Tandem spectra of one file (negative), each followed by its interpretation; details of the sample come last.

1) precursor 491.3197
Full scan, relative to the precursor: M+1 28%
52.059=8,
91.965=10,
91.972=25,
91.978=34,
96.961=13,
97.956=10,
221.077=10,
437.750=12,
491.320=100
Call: Tentative composition C29H47O4S-. A better scan would help confirm this. Retention 5.1 min. Collision energy 27.5.

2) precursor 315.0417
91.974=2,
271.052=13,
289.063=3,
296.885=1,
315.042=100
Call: Likely formula C18H8N2O4 ([M-H]-, ion C18H7N2O4-). A better scan would help confirm this. Retention 5.8 min. Collision energy 27.5.
Ranked candidates for C18H8N2O4 [M-H]-: 9-(dicyanomethylidene)fluorene-2,7-dicarboxylic acid, N#CC(C#N)=C1c2cc(C(=O)O)ccc2-c2ccc(C(=O)O)cc21 0.07; O=C1NC(=O)c2c3ccccc3c3c4c(ccc1c24)C(=O)NC3=O (in silico) 0.03; something else 0.90

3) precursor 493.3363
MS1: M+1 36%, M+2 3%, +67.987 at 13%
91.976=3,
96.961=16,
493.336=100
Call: Tentatively beta-Sitosteryl sulfate, CCC(CCC(C)C1CCC2C3CC=C4CC(OS(=O)(=O)O)CCC4(C)C3CCC12C)C(C)C or a related isomer (C29H50O4S, [M-H]-). Class: Steroids and steroid derivatives. Retention 5.7 min. Collision energy 27.5.
Ranked candidates for C29H50O4S [M-H]-: beta-Sitosteryl sulfate, CCC(CCC(C)C1CCC2C3CC=C4CC(OS(=O)(=O)O)CCC4(C)C3CCC12C)C(C)C 0.17; CC(C)CCCC(C)C1CCC2(C)C3CC=C4CC(OS(=O)(=O)O)CCC4(C)C3(C)CCC12C 0.04; something else 0.79
Peaks: 96.961 HO4S-; 493.336 precursor

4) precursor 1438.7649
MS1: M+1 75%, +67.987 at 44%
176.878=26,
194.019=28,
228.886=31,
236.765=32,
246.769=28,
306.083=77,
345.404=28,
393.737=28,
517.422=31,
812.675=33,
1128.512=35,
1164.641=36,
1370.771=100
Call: Tentatively CCCCCCCCCCCCCC=CC(O)C(COC1OC(CO)C(OC2OC(CO)C(OC3OC(CO)C(O)C(O)C3NC(C)=O)C(OC3(C(=O)O)CC(O)C(NC(=O)CO)C(C(O)C(O)CO)O3)C2O)C(O)C1O)NC(=O)CCCCCCCCCCCCCCC or a related isomer (C65H117N3O27, [M-H+HCOONa]-). Class: Sphingolipids. This ion alone may not settle the call. Retention 7.2 min. Collision energy 27.5.
Peaks: 194.019 C5H5N3NaO4-

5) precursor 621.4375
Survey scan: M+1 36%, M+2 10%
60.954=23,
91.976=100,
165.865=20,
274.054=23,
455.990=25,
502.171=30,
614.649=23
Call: Tentative composition C36H61O8-. A better scan would help confirm this. Much of the strong signal is not assigned to this ion. Retention 6.9 min. Collision energy 27.5.

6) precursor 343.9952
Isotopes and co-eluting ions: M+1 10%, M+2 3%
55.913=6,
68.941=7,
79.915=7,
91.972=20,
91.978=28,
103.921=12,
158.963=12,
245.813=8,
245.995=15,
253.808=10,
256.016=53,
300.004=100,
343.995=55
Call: No confident match or formula. Retention 6.6 min. Collision energy 27.5.

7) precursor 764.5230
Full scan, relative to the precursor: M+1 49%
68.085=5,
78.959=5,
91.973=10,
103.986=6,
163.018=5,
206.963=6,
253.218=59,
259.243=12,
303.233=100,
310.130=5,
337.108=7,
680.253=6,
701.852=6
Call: Likely formula C43H76NO8P ([M-H]-, ion C43H75NO8P-). Class: Glycerophospholipids. Retention 7.4 min. Collision energy 27.5.
Ranked candidates for C43H76NO8P [M-H]-: CCCCCC=CCC=CCC=CCC=CCCCC(=O)OC(COC(=O)CCCCCCCC=CCCCCCC)COP(=O)(O)OCCN(C)C 0.29; CCCCCC=CCC=CCC=CCC=CCCCC(=O)OCC(COP(=O)(O)OCCN(C)C)OC(=O)CCCCCCCC=CCCCCCC 0.17; something else 0.54
Peaks: 78.959 O3P-; 163.018 C5H8O4P-; 253.218 C16H29O2-; 259.243 C19H31-; 303.233 C20H31O2-

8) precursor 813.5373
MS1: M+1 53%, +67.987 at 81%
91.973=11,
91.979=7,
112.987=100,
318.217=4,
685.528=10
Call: Tentative composition C41H79N2NaO10P-. This ion alone may not settle the call. Retention 7.2 min. Collision energy 27.5.

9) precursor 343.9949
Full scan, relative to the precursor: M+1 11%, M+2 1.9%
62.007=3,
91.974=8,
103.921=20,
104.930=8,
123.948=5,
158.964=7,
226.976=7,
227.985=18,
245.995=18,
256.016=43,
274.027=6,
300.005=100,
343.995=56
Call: Neutral losses: CO2 to 300.005. Candidate ion formulas, none certain: C8H12NO10P2- 0.34. Retention 4.9 min. Collision energy 27.5.

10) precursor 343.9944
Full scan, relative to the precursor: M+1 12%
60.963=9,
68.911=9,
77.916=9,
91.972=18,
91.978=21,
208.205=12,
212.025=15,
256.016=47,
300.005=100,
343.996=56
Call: Neutral losses: CO2 to 300.005. Retention 7.4 min. Collision energy 27.5.

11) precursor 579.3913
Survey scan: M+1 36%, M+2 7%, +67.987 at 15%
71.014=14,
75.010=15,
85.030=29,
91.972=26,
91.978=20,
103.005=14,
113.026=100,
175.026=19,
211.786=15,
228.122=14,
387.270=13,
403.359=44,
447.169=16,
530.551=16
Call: Tentative composition C33H55O8-. Retention 6.4 min. Collision energy 27.5.
Peaks: 71.014 C3H3O2-; 75.010 C2H3O3-; 85.030 C4H5O2-; 113.026 C5H5O3-; 175.026 C6H7O6-; 403.359 C27H47O2-

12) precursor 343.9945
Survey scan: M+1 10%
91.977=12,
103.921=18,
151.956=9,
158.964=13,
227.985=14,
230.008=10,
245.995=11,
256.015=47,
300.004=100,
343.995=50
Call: Neutral losses: CO2 to 300.004. Retention 7.0 min. Collision energy 27.5.

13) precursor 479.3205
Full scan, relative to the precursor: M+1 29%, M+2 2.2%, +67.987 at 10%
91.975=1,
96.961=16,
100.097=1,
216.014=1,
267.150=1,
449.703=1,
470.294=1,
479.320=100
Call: Likely CC(C)C(C)CCC(C)C1CCC2C3CC=C4CC(OS(=O)(=O)O)CCC4(C)C3CCC12C or a close isomer (C28H48O4S, [M-H]-). Class: Steroids and steroid derivatives. Retention 5.4 min. Collision energy 27.5.
Ranked candidates for C28H48O4S [M-H]-: CC(C)C(C)CCC(C)C1CCC2C3CC=C4CC(OS(=O)(=O)O)CCC4(C)C3CCC12C 0.16; CC1CCC2(C)C(=CCC3C2CCC2(C)C(C(C)CCC(OS(=O)(=O)O)C(C)C)CCC32)C1 0.06; CC(C)CCCC(C)C1CCC2C1(C)CCC1C3(C)CCC(OS(=O)(=O)O)CC3=CCC12C 0.06; C=C(CCC(C)C1CCC2C3CCC4CC(OS(=O)(=O)O)CCC4(C)C3CCC12C)C(C)C 0.05; something else 0.67
Peaks: 96.961 HO4S-; 479.320 precursor

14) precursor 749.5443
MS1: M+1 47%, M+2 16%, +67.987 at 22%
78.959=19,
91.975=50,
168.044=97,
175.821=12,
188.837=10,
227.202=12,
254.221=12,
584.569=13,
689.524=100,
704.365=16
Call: Probably SM 33:1;O3, C38H77N2O7P, as [M+HCOO]-. Retention 7.2 min. Collision energy 27.5.
Peaks: 78.959 O3P-; 168.044 C4H11NO4P-; 227.202 C14H27O2-; 689.524 C37H74N2O7P- loss of C2H4O2

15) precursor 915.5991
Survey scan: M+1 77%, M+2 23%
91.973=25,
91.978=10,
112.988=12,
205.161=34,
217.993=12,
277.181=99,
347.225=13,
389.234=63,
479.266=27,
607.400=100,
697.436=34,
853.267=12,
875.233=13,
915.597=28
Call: Tentatively CC(C)(C)c1cc(CCC(=O)OCC(CO)(COC(=O)CCc2cc(C(C)(C)C)c(O)c(C(C)(C)C)c2)COC(=O)CCc2cc(C(C)(C)C)c(O)c(C(C)(C)C)c2)cc(C(C)(C)C)c1O or a related isomer (C56H84O10, [M-H]-). Class: Benzene and substituted derivatives. Retention 7.1 min. Collision energy 27.5.
Ranked candidates for C56H84O10 [M-H]-: CC(C)(C)c1cc(CCC(=O)OCC(CO)(COC(=O)CCc2cc(C(C)(C)C)c(O)c(C(C)(C)C)c2)COC(=O)CCc2cc(C(C)(C)C)c(O)c(C(C)(C)C)c2)cc(C(C)(C)C)c1O 0.36; something else 0.64
Peaks: 112.988 C4HO4-; 205.161 C14H21O-; 277.181 C17H25O3-; 347.225 C21H31O4-; 389.234 C23H33O5-; 479.266 C26H39O8-; 607.400 C38H55O6-; 697.436 C41H61O9-; 915.597 precursor

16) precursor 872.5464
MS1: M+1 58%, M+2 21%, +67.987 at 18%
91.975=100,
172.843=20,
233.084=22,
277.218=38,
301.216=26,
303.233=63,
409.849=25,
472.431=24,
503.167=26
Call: Likely formula C48H78NO8P ([M+HCOO]-, ion C49H79NO10P-). Class: Glycerophospholipids. Retention 6.6 min. Collision energy 27.5.
Peaks: 233.084 C13H13O4-; 277.218 C18H29O2-; 303.233 C20H31O2-

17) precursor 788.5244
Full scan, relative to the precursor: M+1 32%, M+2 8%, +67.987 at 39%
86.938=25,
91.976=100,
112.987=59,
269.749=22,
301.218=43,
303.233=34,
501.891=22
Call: Tentative composition C45H75NO8P-. Retention 6.9 min. Collision energy 27.5.
Peaks: 112.987 C4HO4-; 301.218 C20H29O2-; 303.233 C20H31O2-

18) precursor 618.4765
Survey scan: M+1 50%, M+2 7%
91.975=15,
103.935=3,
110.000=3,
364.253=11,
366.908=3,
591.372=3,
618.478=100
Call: Candidate ion formulas, none certain: C34H68NO6S- 0.13; C37H64NO6- 0.08. Retention 7.1 min. Collision energy 27.5.

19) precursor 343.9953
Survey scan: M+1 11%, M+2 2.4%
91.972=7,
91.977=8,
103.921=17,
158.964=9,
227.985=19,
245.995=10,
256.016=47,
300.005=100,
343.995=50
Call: Neutral losses: CO2 to 300.005. Candidate ion formulas, none certain: C7H11N3O9PS- 0.22. Retention 5.5 min. Collision energy 27.5.

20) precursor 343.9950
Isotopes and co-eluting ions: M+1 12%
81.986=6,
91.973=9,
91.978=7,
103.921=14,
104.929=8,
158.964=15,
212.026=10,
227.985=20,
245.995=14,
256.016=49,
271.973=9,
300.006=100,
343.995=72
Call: Neutral losses: CO2 to 300.006. Retention 5.2 min. Collision energy 27.5.

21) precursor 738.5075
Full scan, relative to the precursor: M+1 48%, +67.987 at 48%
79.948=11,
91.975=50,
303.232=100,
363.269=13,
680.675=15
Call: Probably PE 36:4, C41H74NO8P, as [M-H]-. Retention 7.0 min. Collision energy 27.5.
Peaks: 303.232 C20H31O2-

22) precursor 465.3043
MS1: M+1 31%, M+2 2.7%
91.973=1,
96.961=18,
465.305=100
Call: Likely cholesterol sulfate, CC(C)CCCC(C)C1CCC2C3CC=C4CC(OS(=O)(=O)O)CCC4(C)C3CCC12C or a close isomer (C27H46O4S, [M-H]-). Class: Steroids and steroid derivatives. Retention 5.0 min. Collision energy 27.5.
Ranked candidates for C27H46O4S [M-H]-: cholesterol sulfate, CC(C)CCCC(C)C1CCC2C3CC=C4CC(OS(=O)(=O)O)CCC4(C)C3CCC12C 0.41; CC(CCC(C)(C)C)C1CCC2C3CC=C4CC(OS(=O)(=O)O)CCC4(C)C3CCC12C 0.05; something else 0.54
Peaks: 96.961 HO4S-; 465.305 precursor

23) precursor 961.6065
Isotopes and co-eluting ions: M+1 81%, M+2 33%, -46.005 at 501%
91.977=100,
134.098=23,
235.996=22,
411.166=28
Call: The ion is C57H85O12-. This ion alone may not settle the call. Much of the strong signal is not assigned to this ion. Retention 5.3 min. Collision energy 27.5.

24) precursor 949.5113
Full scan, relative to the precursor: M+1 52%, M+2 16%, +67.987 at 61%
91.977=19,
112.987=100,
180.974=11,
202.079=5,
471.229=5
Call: Tentative composition C48H79NaO15P-. This ion alone may not settle the call. Retention 7.2 min. Collision energy 27.5.
Peaks: 112.987 C2H2NaO4-

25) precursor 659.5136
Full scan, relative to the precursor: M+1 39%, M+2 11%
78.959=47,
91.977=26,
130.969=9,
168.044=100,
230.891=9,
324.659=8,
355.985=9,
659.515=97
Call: Likely formula C36H73N2O6P ([M-H]-, ion C36H72N2O6P-). Class: Sphingolipids. Retention 6.9 min. Collision energy 27.5.
Peaks: 78.959 O3P-; 168.044 C4H11NO4P-; 659.515 precursor

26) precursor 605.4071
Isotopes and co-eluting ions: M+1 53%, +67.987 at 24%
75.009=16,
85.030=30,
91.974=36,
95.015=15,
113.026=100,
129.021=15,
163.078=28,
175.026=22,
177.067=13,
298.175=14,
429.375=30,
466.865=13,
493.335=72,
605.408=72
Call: Tentative composition C35H57O8-. Retention 5.7 min. Collision energy 27.5.
Peaks: 75.009 C2H3O3-; 85.030 C4H5O2-; 95.015 C5H3O2-; 113.026 C5H5O3-; 129.021 C5H5O4-; 163.078 C10H11O2-; 175.026 C6H7O6-; 298.175 C23H22-•; 429.375 C29H49O2-; 493.335 C32H45O4-; 605.408 precursor

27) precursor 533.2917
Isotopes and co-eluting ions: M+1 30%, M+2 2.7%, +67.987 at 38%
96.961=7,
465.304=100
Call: Likely cholesterol sulfate, CC(C)CCCC(C)C1CCC2C3CC=C4CC(OS(=O)(=O)O)CCC4(C)C3CCC12C or a close isomer (C27H46O4S, [M-H+HCOONa]-). Class: Steroids and steroid derivatives. This ion alone may not settle the call. Retention 5.1 min. Collision energy 27.5.
Peaks: 96.961 HO4S-

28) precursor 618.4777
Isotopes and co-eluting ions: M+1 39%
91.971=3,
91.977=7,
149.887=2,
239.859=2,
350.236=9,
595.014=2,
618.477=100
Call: Tentative composition C34H68NO6S-. A better scan would help confirm this. Retention 6.7 min. Collision energy 27.5.

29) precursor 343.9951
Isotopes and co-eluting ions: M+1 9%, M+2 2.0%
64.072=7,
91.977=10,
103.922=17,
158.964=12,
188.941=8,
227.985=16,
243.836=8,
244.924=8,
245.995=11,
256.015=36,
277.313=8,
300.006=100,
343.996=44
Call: Neutral losses: CO2 to 300.006. Candidate ion formulas, none certain: C7H11N3O9PS- 0.17. Retention 6.3 min. Collision energy 27.5.

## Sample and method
Organism or sample type: Mus musculus
MS platform: Thermo Q Exactive Orbitrap
Medium: control diet
Treatment: vehicle
Material: blood plasma
This injection: chromatography: Reversed phase; Thermo Acclaim C30 (150 x 2.1mm,3um); diet: ctrl; sample source: Plasma
Study: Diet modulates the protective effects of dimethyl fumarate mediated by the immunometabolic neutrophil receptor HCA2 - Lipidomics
